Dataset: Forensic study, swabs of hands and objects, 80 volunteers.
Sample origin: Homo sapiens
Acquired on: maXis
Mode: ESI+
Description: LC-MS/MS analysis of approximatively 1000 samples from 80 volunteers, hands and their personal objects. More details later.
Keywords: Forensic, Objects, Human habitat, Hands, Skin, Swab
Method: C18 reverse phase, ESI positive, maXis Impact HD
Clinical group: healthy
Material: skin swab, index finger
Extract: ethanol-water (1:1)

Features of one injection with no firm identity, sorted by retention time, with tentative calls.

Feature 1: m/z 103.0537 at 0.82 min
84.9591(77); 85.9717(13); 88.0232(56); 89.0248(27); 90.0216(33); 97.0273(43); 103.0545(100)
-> Ion formula probably C8H7+. This ion alone may not settle the call. Some main peaks are unassigned, so the spectrum may be mixed.

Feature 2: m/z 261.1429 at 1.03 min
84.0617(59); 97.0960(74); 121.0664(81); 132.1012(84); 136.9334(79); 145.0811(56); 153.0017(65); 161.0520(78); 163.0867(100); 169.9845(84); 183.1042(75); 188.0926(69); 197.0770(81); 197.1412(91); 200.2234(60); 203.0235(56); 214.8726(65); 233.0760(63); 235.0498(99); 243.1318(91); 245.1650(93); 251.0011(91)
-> Mass differences fit H2O to 243.1318, C5H7NO3 to 132.1012.

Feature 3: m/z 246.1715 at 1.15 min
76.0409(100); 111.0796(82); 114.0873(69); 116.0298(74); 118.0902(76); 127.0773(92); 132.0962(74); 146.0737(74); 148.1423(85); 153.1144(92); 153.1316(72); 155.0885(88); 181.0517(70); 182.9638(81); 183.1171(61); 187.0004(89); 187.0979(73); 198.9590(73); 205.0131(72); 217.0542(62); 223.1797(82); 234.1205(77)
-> Mass differences fit C3H9N to 187.0979.

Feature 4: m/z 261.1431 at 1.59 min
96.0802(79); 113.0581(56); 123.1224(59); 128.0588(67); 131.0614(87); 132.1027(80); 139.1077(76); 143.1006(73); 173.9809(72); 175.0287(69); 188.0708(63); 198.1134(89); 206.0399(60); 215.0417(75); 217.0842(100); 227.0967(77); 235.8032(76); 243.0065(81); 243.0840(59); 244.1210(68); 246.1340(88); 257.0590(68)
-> Small ions: 96.0802 C6H10N+.

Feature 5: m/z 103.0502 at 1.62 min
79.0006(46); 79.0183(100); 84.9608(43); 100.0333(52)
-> Ion formula probably C3H7N2O2+. Some main peaks are unassigned, so the spectrum may be mixed.

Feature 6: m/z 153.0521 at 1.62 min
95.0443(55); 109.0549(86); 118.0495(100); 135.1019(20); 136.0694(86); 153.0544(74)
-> Unknown.

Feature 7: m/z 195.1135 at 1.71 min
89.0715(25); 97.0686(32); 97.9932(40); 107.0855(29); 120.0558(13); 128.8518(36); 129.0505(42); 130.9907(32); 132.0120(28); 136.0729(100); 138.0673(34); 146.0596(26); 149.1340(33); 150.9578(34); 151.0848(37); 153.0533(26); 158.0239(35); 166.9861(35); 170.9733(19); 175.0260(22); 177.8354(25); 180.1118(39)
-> Small ions: 107.0855 C8H11+, 89.0715 C3H9N2O+.

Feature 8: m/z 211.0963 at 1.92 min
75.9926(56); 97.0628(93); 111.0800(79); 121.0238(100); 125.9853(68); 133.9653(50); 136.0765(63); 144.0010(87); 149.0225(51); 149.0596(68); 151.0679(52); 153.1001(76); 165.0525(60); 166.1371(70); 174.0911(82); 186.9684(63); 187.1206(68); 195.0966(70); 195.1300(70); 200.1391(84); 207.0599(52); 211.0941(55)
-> Ion formula probably C11H15O4+. Some main peaks are unassigned, so the spectrum may be mixed.

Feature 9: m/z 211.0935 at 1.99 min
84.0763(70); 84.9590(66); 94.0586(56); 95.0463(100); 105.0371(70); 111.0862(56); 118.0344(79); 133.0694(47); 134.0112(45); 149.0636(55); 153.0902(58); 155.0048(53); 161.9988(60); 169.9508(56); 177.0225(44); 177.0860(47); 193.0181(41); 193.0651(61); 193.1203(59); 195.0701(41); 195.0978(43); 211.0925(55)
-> Ion formula probably C9H16NaO4+. This spectrum alone may not be enough to confirm it. Some main peaks are unassigned, so the spectrum may be mixed.

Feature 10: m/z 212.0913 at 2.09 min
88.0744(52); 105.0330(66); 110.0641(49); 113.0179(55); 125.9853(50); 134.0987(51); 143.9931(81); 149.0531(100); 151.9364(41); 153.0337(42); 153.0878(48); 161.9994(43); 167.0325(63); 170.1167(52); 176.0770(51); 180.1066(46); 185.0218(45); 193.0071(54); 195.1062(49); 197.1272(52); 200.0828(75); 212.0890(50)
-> Mass differences fit C2H7N to 167.0325. Small ions: 88.0744 C4H10NO+.

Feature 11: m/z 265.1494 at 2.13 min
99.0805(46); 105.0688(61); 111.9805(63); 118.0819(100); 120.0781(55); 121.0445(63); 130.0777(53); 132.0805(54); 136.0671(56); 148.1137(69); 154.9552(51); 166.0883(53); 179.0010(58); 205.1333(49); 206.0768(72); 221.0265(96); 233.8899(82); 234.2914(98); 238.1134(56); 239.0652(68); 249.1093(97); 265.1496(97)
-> Mass differences fit C3H9N to 206.0768. Small ions: 132.0805 C9H10N+.

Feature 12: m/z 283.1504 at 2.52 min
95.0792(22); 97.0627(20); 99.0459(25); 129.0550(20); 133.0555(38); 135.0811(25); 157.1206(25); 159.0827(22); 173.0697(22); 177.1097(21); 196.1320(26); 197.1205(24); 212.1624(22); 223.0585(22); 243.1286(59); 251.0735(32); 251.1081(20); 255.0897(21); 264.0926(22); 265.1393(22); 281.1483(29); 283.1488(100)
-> Mass differences fit H2O to 265.1393. Small ions: 129.0550 C6H9O3+.

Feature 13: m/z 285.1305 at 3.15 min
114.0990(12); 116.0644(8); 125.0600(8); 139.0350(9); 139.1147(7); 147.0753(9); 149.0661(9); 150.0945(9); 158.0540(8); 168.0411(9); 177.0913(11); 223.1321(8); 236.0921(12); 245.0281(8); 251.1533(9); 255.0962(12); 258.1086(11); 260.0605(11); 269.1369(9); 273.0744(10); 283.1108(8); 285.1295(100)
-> Ion formula probably C12H22NaO6+. This ion alone may not settle the call.

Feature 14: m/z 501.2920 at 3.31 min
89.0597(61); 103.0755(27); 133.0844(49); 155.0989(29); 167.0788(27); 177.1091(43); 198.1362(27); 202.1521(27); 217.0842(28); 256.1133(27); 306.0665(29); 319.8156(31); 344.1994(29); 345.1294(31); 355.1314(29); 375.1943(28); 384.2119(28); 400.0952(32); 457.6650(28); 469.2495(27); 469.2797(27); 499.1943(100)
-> Small ions: 103.0755 C5H11O2+, 89.0597 C4H9O2+. Commonly read as 89.0597 (polyethylene glycol unit), though other structures fit.

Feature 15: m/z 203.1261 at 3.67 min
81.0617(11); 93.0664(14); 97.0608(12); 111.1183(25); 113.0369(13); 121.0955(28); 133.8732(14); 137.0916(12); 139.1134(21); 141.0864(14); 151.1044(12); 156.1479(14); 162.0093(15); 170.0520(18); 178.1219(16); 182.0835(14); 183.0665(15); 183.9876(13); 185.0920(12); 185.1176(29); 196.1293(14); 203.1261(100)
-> The ion is C10H19O4+. A better scan would help confirm this. Some main peaks are unassigned, so the spectrum may be mixed.
